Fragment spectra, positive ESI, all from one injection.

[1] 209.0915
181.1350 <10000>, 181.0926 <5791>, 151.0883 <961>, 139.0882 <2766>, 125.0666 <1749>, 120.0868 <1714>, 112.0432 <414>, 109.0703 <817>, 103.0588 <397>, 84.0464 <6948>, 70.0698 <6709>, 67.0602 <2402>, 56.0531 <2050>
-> Ion formula probably C10H13N2O3+. Much of the strong signal is not assigned to this ion. RT 463 s.

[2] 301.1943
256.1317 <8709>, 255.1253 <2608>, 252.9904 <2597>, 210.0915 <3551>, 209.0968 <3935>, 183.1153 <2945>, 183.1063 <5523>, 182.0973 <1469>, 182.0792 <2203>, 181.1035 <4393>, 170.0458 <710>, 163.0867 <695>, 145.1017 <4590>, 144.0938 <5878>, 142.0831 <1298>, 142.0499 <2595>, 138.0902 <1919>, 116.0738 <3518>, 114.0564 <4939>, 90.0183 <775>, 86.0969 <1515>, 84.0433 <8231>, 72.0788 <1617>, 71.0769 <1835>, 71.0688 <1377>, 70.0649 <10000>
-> Low-mass fragments fit 145.1017 C11H13+, 86.0969 C5H12N+, 70.0649 C4H8N+. No confident formula. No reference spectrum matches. RT 460 s.

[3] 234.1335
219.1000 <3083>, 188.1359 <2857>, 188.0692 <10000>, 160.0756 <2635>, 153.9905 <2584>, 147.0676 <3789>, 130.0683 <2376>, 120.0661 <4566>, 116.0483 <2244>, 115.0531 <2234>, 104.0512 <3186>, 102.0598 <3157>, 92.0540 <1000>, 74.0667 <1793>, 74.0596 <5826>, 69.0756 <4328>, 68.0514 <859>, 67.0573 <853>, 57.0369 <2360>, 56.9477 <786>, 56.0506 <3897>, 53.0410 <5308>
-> Ion formula probably C10H20NO5+. This spectrum alone may not be enough to confirm it. RT 459 s.

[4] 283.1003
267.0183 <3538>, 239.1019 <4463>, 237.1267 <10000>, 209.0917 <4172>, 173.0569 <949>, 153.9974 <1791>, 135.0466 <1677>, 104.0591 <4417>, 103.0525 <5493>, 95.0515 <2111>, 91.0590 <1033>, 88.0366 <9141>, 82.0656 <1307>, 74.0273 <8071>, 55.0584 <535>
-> Ion formula probably C13H16NO6+. The selected precursor is its M+1 isotope peak. RT 463 s.

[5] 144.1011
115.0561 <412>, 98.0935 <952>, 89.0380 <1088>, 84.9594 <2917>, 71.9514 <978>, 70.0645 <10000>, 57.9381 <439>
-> Low-mass fragments fit 70.0645 C4H8N+. Ranked ion formulas (unconfirmed): C7H14NO2+, score 0.39. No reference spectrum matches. RT 461 s.

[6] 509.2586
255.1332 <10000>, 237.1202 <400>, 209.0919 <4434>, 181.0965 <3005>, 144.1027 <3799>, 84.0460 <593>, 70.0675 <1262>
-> [2M+H]+ of C12H18N2O4; a weak lead is CCOC(=O)C1CCCN1C(=O)C1CCC(=O)N1 or something close to it. Another ion of the same compound would help confirm this. Estimated probability 0.52. RT 462 s.
Peak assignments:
  255.1332 C12H19N2O4+
  237.1202 C7H17N4O5+
  209.0919 C10H13N2O3+
  181.0965 C9H13N2O2+
  144.1027 C7H14NO2+

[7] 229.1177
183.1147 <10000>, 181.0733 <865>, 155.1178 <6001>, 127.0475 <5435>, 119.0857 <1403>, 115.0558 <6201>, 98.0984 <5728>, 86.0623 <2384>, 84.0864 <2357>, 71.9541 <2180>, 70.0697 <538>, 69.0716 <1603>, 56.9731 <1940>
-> Ion formula probably C10H17N2O4+. This spectrum alone may not be enough to confirm it. Much of the strong signal is not assigned to this ion. RT 465 s.

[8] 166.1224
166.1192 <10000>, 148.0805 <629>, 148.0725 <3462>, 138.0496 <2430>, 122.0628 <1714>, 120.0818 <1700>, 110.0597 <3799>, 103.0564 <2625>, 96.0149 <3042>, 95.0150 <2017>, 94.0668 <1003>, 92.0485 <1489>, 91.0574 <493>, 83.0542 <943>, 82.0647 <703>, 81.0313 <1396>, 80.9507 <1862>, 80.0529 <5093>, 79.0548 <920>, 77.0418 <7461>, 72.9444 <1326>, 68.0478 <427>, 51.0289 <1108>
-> Losses from the precursor: C2H6O to 120.0818, C4H8 to 110.0597. Low-mass fragments fit 120.0818 C8H10N+, 79.0548 C6H7+. No confident formula. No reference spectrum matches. RT 461 s.

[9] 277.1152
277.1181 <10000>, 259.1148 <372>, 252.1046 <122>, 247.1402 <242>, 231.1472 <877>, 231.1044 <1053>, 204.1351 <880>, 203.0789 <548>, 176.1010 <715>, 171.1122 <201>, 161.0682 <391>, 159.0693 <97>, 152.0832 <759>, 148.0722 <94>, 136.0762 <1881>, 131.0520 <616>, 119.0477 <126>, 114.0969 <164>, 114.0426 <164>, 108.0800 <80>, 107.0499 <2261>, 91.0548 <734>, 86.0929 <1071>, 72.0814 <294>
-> Ion formula probably C12H18N2NaO4+. A better scan would help confirm this. Estimated probability 0.70. RT 461 s.
Peak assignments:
  277.1181 precursor
  203.0789 C9H12N2NaO2+ (C3H6O2 lost)
  171.1122 C8H15N2O2+ (C4H3NaO2 lost)
  161.0682 C7H10N2NaO+ (C5H8O3 lost)
  152.0832 C9H12O2+•
  136.0762 C8H10NO+ (C4H8NNaO3 lost)
  119.0477 C6H8NaO+ (C6H10N2O3 lost)
  107.0499 C7H7O+ (C5H11N2NaO3 lost)
  91.0548 C7H7+ (C5H11N2NaO4 lost)
  72.0814 C4H10N+

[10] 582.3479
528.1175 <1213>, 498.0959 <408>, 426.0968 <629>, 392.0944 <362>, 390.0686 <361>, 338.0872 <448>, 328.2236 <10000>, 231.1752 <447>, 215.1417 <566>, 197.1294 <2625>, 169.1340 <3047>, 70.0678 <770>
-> Likely formula C28H47N5O8 ([M+H]+, ion C28H48N5O8+). Estimated probability 0.89. RT 462 s.
Peak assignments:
  338.0872 C15H16NO8+
  328.2236 C16H30N3O4+
  231.1752 C16H23O+
  197.1294 C10H17N2O2+
  169.1340 C9H17N2O+

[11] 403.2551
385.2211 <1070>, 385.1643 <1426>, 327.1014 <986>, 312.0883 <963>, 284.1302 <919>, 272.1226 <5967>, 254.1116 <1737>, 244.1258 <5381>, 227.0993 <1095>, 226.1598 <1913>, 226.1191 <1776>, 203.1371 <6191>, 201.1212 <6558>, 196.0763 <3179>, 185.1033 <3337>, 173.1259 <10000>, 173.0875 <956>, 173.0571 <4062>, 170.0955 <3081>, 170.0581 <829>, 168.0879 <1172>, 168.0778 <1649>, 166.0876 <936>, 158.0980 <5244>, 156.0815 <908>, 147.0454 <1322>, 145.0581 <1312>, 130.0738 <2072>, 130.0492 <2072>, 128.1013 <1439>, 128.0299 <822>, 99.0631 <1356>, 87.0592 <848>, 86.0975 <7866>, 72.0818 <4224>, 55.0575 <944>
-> Low-mass fragments fit 156.0815 C11H10N+, 86.0975 C5H12N+, 72.0818 C4H10N+. No confident formula. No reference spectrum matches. RT 459 s.

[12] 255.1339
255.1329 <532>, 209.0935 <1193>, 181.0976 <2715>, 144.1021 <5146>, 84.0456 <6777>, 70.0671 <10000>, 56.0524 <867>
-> The ion is C12H19N2O4+. Estimated probability 1.00. RT 464 s.
Peak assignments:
  255.1329 precursor
  209.0935 C10H13N2O3+ (C2H6O lost)
  181.0976 C9H13N2O2+ (C3H6O2 lost)
  144.1021 C7H14NO2+ (C5H5NO2 lost)
  84.0456 C4H6NO+ (C8H13NO3 lost)

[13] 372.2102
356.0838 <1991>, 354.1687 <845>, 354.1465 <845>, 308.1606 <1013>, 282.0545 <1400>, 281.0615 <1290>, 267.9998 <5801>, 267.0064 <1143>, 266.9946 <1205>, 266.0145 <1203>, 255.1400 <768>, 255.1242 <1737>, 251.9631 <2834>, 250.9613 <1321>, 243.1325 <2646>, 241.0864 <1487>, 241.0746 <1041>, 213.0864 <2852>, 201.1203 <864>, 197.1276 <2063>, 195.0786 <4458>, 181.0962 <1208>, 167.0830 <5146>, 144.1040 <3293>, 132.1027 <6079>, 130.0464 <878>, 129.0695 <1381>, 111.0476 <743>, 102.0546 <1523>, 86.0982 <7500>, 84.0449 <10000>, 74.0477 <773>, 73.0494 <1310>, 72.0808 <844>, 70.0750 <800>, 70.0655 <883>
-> Low-mass fragments fit 132.1027 C6H14NO2+, 102.0546 C4H8NO2+, 84.0449 C4H6NO+, 72.0808 C4H10N+, 70.0655 C4H8N+. No confident formula. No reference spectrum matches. RT 460 s.

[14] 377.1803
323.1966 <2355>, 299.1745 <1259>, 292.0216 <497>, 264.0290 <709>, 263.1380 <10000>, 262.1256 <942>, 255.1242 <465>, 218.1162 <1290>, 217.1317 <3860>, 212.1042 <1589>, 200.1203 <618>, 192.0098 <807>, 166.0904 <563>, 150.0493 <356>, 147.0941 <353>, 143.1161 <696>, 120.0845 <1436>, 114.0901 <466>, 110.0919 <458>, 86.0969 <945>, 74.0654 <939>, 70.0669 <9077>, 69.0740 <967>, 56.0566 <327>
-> Ion formula probably C18H25N4O5+. A better scan would help confirm this. Estimated probability 0.72. RT 462 s.
Structure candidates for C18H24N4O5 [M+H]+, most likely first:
  NCC(=O)NCC(=O)N1CCCC1C(=O)NC(Cc1ccccc1)C(=O)O (in silico): 0.08
  Asn-Pro-Phe, NC(=O)CC(N)C(=O)N1CCCC1C(=O)NC(Cc1ccccc1)C(=O)O: 0.05
  none of these: 0.87
Peak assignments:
  263.1380 C14H19N2O3+ (C4H6N2O2 lost)
  212.1042 C9H14N3O3+ (C9H11NO2 lost)
  86.0969 C5H12N+

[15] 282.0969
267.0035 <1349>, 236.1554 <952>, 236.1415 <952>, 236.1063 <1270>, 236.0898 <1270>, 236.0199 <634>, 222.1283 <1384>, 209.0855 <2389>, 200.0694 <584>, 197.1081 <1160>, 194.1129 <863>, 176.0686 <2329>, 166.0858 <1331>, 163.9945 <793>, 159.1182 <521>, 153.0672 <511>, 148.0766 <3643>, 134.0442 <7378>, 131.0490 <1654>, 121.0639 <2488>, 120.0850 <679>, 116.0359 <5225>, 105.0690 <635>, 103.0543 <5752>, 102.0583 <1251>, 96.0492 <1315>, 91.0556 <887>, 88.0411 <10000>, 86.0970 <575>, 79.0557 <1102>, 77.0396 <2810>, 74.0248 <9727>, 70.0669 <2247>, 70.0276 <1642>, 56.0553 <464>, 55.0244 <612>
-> Likely formula C13H15NO6 ([M+H]+, ion C13H16NO6+). A better scan would help confirm this. Estimated probability 0.76. RT 461 s.
Structure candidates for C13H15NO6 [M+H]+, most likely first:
  2-[[2-(4-methoxyphenyl)acetyl]amino]butanedioic acid, COc1ccc(CC(=O)NC(CC(=O)O)C(=O)O)cc1: 0.14
  2-[3-(2-hydroxyphenyl)propanoylamino]butanedioic acid, O=C(O)CC(NC(=O)CCc1ccccc1O)C(=O)O: 0.03
  none of these: 0.83
Peak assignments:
  166.0858 C9H12NO2+ (C4H4O4 lost)
  148.0766 C9H10NO+ (C4H6O5 lost)
  134.0442 C4H8NO4+ (C9H8O2 lost)
  131.0490 C9H7O+ (C4H9NO5 lost)
  105.0690 C8H9+ (C5H7NO6 lost)
  103.0543 C8H7+ (C5H9NO6 lost)
  86.0970 C5H12N+ (C8H4O6 lost)
  77.0396 C6H5+
  74.0248 C2H4NO2+

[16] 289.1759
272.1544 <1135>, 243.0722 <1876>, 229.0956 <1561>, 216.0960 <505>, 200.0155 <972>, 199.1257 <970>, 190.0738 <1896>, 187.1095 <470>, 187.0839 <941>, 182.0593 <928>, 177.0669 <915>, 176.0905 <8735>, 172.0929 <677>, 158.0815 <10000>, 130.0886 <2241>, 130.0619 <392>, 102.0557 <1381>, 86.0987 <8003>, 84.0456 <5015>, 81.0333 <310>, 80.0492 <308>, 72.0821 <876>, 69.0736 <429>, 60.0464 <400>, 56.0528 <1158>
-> Low-mass fragments fit 102.0557 C4H8NO2+, 84.0456 C4H6NO+, 72.0821 C4H10N+. No confident formula. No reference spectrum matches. RT 464 s.

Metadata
Source given for the study: vinegar
Mass spectrometer: Agilent 5977B,  TripleTOF5600
Material: commercial vinegar
Data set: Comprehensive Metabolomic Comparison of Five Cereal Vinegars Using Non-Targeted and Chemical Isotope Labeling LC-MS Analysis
Tags: GC-MS, LC-MS
Repository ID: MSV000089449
